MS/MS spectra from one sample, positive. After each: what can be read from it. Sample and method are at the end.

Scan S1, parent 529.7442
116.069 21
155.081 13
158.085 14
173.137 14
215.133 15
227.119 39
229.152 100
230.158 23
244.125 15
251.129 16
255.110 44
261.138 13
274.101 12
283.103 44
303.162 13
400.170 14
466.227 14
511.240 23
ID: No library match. No confident formula. Small ions: 116.069 C5H10NO2+. tR 4.0 min.

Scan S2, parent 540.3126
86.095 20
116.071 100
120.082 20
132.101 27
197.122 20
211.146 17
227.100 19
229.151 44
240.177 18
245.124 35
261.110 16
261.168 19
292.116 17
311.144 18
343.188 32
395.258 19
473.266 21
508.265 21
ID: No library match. No confident formula. Small ions: 116.071 C5H10NO2+, 86.095 C5H12N+. tR 4.1 min.

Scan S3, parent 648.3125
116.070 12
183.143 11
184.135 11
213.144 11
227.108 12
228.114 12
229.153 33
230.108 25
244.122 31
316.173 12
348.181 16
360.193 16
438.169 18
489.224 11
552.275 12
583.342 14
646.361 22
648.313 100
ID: Ion C31H43N7NaO7+, likely [M+Na]+ of C31H43N7O7; structure open. This ion alone may not settle the call. tR 4.2 min.
Annotated peaks: 648.313 = precursor; 228.114 = C13H14N3O+; 116.070 = C5H10NO2+

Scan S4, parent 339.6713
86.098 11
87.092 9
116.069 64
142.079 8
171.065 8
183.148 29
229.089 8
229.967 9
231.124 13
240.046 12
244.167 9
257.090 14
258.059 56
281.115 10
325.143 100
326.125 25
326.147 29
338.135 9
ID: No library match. No confident formula. Small ions: 116.069 C5H10NO2+, 87.092 C4H11N2+, 86.098 C5H12N+. tR 4.0 min.

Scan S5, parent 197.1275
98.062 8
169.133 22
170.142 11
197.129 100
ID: Tentative composition C10H17N2O2+. tR 4.1 min.
Annotated peaks: 197.129 = precursor; 169.133 = C9H17N2O+ loss of CO; 98.062 = C5H8NO+ loss of C5H9NO

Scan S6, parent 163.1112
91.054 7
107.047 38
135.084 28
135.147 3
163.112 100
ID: The ion is C11H15O+. A better scan would help confirm this. tR 4.2 min.

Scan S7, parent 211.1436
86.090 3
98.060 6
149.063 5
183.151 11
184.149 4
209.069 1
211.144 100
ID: Ion C11H19N2O2+, likely [M+H]+ of C11H18N2O2; structure open. tR 4.2 min.

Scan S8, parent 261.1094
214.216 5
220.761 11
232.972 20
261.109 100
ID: Tentative composition C15H17O4+. A better scan would help confirm this. tR 4.1 min.

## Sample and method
Sample origin: Staphylococcus epidermidis
Mass spectrometer: maXis
Study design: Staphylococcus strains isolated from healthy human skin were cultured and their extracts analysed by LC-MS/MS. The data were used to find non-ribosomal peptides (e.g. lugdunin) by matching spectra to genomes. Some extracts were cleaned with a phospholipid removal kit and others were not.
Preparation in this study: Cultures in Tryptic Soy Broth, freeze-thawed to lyse cells, supernatant cleaned with Phree phospholipid removal plate using methanol, dried, resuspended in methanol with internal standard; LC-MS/MS on maXis qTOF.
Medium: Tryptic Soy Broth
Setting: healthy human skin isolate
Extract: methanol
Material: bacterial culture supernatant extract
Project: Staphylococcus healthy skin isolates
MassIVE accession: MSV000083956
